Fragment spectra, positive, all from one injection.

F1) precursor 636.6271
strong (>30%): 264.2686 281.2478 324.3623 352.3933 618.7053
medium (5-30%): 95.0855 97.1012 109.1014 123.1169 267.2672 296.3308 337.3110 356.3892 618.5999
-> Likely the lipid Cer 41:1;O2 (C41H81NO3, [M+H]+). Confidence 0.82. It comes off at 3908 s.
Fragment ions: 95.0855 = C7H11+; 97.1012 = C7H13+; 109.1014 = C8H13+; 123.1169 = C9H15+; 264.2686 = C18H34N+; 267.2672 = C18H35O+; 281.2478 = C18H33O2+; 296.3308 = C20H42N+; 324.3623 = C22H46N+; 337.3110 = C22H41O2+; 352.3933 = C24H50N+; 356.3892 = C23H50NO+

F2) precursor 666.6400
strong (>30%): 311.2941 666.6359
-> Ion formula probably C42H84NO4+. This scan alone may not settle the call. Confidence 0.79. It comes off at 3907 s.
Chance of each structure for C42H84NO4 [M]+: 10% dimethylbis[2-(octadecanoyloxy)ethyl]azanium, CCCCCCCCCCCCCCCCCC(=O)OCC[N+](C)(C)CCOC(=O)CCCCCCCCCCCCCCCCC; 90% not listed
Fragment ions: 311.2941 = C20H39O2+; 666.6359 = C42H84NO4+ (precursor)

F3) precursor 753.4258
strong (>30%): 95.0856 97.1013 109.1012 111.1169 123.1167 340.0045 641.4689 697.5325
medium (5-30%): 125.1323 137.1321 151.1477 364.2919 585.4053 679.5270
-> By mass alone: 151.1477 C11H19+, 137.1321 C10H17+, 125.1323 C9H17+, 123.1167 C9H15+, 111.1169 C8H15+, 109.1012 C8H13+, 97.1013 C7H13+, 95.0856 C7H11+. It comes off at 3872 s.

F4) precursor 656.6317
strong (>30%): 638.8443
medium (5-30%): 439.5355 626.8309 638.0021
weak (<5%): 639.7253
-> Ion formula probably C44H82NO2+. This scan alone may not settle the call. Much of the strong signal is not assigned to this ion. It comes off at 3873 s.

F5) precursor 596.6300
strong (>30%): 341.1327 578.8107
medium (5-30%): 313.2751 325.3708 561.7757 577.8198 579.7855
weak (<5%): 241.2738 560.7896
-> Likely inorganic or metal-containing ion. Confidence 0.80. It comes off at 3931 s.

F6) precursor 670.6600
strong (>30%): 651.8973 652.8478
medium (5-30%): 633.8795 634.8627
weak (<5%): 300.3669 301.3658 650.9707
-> Ion formula probably C42H86NO4+. The selected precursor is its M+2 isotope peak. It comes off at 3901 s.

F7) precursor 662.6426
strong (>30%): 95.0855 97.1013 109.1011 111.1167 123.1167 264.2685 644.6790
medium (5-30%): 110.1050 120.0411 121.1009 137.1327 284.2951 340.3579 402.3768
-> Likely the lipid Cer 43:2;O2 (C43H83NO3, [M+H]+). Confidence 0.81. It comes off at 3904 s.
Fragment ions: 95.0855 = C7H11+; 97.1013 = C7H13+; 109.1011 = C8H13+; 111.1167 = C8H15+; 121.1009 = C9H13+; 123.1167 = C9H15+; 137.1327 = C10H17+; 264.2685 = C18H34N+; 284.2951 = C18H38NO+; 340.3579 = C22H46NO+

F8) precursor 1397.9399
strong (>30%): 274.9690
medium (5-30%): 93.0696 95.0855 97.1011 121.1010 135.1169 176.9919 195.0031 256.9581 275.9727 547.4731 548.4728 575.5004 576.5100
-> Ion formula probably C75H138NaO17P2+. The selected precursor is its M+2 isotope peak. Confidence 0.66. It comes off at 3895 s.

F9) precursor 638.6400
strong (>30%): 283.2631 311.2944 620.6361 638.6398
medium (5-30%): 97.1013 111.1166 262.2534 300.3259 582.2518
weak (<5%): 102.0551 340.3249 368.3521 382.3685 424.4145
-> By mass alone: 111.1166 C8H15+, 102.0551 C4H8NO2+, 97.1013 C7H13+. Ranked ion formulas (unconfirmed): C41H84NO3+ (82% of fragment height). It comes off at 3918 s.

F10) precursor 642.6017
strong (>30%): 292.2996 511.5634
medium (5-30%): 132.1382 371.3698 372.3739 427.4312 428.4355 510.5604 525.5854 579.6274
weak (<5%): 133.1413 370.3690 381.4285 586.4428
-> Ion formula probably C39H80NO5+. It comes off at 3930 s.

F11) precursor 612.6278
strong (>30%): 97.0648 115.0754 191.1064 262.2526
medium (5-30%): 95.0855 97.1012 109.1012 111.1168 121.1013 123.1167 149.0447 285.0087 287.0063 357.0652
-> By mass alone: 123.1167 C9H15+, 121.1013 C9H13+, 111.1168 C8H15+, 109.1012 C8H13+, 97.1012 C7H13+, 95.0855 C7H11+. Ranked ion formulas (unconfirmed): C39H82NO3+ (69% of fragment height). It comes off at 3915 s.

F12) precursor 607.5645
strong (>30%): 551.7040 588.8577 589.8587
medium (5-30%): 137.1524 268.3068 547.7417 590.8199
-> The ion is C39H75O4+. This scan alone may not settle the call. It comes off at 3931 s.

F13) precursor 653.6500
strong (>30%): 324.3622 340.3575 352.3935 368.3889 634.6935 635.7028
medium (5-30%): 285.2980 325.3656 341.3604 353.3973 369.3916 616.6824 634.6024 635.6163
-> No confident match or formula. It comes off at 3898 s.

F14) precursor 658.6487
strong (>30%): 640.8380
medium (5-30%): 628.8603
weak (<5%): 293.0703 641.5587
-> The ion is C44H84NO2+. This scan alone may not settle the call. Much of the strong signal is not assigned to this ion. It comes off at 3948 s.

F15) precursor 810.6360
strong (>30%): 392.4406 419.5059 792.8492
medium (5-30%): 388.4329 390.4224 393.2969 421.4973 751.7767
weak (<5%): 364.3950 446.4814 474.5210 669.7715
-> The ion is C47H89NO7P+. This scan alone may not settle the call. It comes off at 3866 s.

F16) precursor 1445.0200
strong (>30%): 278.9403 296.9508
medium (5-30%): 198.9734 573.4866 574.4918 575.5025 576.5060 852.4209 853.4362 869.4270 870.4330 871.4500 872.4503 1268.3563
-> Ion formula probably C79H148NO17P2+. It comes off at 3929 s.

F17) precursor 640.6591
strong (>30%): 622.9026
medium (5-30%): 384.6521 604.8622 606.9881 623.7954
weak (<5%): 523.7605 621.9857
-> Ion formula probably C41H86NO3+. This scan alone may not settle the call. Much of the strong signal is not assigned to this ion. It comes off at 3926 s.

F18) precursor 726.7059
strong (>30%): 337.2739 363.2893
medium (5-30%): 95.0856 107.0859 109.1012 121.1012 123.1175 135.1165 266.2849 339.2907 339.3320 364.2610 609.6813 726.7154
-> By mass alone: 135.1165 C10H15+, 123.1175 C9H15+, 121.1012 C9H13+, 109.1012 C8H13+, 107.0859 C8H11+, 95.0856 C7H11+. It comes off at 3905 s.

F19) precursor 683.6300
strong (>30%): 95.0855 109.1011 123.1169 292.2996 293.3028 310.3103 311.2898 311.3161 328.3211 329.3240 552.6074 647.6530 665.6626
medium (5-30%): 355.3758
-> Ion formula probably C41H83N2O5+. Confidence 0.51. It comes off at 3942 s.
Fragment ions: 95.0855 = C7H11+; 109.1011 = C8H13+; 123.1169 = C9H15+; 292.2996 = C20H38N+; 310.3103 = C20H40NO+; 328.3211 = C20H42NO2+; 552.6074 = C37H78NO+ (C4H5NO4 lost)

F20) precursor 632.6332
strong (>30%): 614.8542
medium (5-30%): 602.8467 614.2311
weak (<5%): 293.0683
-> The ion is C42H82NO2+. This scan alone may not settle the call. Much of the strong signal is not assigned to this ion. It comes off at 3952 s.

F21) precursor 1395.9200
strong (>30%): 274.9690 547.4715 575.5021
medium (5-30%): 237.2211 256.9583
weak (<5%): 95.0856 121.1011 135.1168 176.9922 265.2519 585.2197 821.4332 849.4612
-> Ion C75H138NaO17P2+, likely [M+Na]+ of C75H138O17P2; structure open. Much of the strong signal is not assigned to this ion. It comes off at 3893 s.

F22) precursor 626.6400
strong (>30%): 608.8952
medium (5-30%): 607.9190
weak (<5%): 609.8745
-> Likely inorganic or metal-containing ion. Confidence 0.80. It comes off at 3903 s.

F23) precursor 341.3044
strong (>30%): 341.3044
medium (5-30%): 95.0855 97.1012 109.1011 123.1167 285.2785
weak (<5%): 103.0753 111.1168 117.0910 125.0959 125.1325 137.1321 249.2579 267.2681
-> Likely the lipid MG 18:0 (C21H42O4, [M+H-H2O]+). Confidence 0.83. It comes off at 3935 s.
Fragment ions: 95.0855 = C7H11+; 97.1012 = C7H13+; 103.0753 = C5H11O2+; 109.1011 = C8H13+; 111.1168 = C8H15+; 117.0910 = C6H13O2+; 123.1167 = C9H15+; 125.0959 = C8H13O+; 125.1325 = C9H17+; 137.1321 = C10H17+; 249.2579 = C18H33+ (C3H8O3 lost); 267.2681 = C18H35O+ (C3H6O2 lost); 285.2785 = C18H37O2+ (C3H4O lost); 341.3044 = C21H41O3+ (precursor)

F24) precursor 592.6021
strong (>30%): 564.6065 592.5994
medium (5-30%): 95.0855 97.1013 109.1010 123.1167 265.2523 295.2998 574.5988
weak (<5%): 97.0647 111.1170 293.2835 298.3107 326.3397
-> Ion C39H78NO2+, likely [M+H]+ of C39H77NO2; structure open. Confidence 0.73. It comes off at 3869 s.
Fragment ions: 95.0855 = C7H11+; 97.0647 = C6H9O+; 97.1013 = C7H13+; 109.1010 = C8H13+; 111.1170 = C8H15+; 123.1167 = C9H15+; 265.2523 = C18H33O+; 293.2835 = C20H37O+; 295.2998 = C20H39O+; 298.3107 = C19H40NO+; 326.3397 = C21H44NO+; 564.6065 = C38H78NO+ (CO lost); 592.5994 = C39H78NO2+ (precursor)

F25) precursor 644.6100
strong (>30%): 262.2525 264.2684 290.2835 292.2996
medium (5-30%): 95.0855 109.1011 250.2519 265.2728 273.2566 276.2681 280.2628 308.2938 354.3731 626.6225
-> By mass alone: 109.1011 C8H13+, 95.0855 C7H11+. It comes off at 3942 s.

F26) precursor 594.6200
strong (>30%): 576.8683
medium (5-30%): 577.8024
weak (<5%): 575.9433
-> The ion is C39H80NO2+. This scan alone may not settle the call. It comes off at 3902 s.

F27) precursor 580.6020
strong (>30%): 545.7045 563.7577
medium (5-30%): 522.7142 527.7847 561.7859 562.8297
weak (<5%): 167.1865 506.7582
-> The ion is C38H78NO2+. This scan alone may not settle the call. Much of the strong signal is not assigned to this ion. It comes off at 3886 s.

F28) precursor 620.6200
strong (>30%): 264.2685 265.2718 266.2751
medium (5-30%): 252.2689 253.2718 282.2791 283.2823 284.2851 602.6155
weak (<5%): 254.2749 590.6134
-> Ion formula probably C41H80NO2+. The selected precursor is its M+2 isotope peak. It comes off at 3914 s.

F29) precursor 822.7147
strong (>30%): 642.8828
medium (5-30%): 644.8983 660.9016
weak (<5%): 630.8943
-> The ion is C50H96NO7+. This scan alone may not settle the call. Much of the strong signal is not assigned to this ion. It comes off at 3939 s.

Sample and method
Species: Homo sapiens
Instrument: LTQ Orbitrap Velos
Study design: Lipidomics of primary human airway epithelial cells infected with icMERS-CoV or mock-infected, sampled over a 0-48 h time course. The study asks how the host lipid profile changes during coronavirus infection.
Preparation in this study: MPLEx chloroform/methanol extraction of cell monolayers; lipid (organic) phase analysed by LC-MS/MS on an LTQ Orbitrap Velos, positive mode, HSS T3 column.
This injection: time: 48 h; treatment: mock infection; method: lipidomics LC-MS/MS positive mode, HSS T3 column, LTQ Orbitrap Velos; material: primary human airway epithelial cells
Project: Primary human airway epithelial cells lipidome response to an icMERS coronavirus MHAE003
